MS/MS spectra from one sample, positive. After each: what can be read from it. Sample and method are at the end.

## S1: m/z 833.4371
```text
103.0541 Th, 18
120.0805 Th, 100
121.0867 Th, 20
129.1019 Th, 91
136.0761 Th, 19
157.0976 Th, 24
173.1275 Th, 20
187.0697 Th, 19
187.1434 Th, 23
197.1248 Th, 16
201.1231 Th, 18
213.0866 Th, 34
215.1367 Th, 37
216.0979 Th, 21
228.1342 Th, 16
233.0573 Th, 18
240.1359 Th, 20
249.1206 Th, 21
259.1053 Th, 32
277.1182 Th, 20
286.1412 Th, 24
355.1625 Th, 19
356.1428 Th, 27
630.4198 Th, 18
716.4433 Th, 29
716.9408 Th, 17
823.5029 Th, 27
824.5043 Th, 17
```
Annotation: Fragments with one fitting formula: 136.0761 C8H10NO+, 120.0805 C8H10N+, 103.0541 C8H7+. Retention time: 582 s.

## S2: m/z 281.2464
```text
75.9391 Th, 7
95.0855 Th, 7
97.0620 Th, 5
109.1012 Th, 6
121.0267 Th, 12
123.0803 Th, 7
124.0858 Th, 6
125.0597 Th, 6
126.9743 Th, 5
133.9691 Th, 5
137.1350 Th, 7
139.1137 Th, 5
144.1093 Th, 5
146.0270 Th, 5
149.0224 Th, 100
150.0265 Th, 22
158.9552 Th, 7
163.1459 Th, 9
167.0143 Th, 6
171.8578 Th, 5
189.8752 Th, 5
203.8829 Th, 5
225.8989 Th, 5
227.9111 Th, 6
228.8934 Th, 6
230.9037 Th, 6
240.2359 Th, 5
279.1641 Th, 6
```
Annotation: Ion formula probably C18H33O2+. This scan alone may not settle the call. Much of the strong signal is not assigned to this ion. Retention time: 632 s.

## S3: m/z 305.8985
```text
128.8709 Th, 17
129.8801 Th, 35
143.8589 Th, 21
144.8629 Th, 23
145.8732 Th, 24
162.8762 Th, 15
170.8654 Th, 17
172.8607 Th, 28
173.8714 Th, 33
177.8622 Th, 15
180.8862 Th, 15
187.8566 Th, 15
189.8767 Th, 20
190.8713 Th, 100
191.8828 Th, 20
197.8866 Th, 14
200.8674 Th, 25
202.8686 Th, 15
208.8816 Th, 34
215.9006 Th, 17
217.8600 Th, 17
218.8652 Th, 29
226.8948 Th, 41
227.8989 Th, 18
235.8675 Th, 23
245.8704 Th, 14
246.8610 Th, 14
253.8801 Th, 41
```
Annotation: Reads as inorganic or metal-containing ion. Retention time: 749 s.

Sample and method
Instrument: maXis
This injection: run type: blank; method: aqueous extract, maXis
Dataset: Human dataset
Tags: Human, Gastrointestinal tract
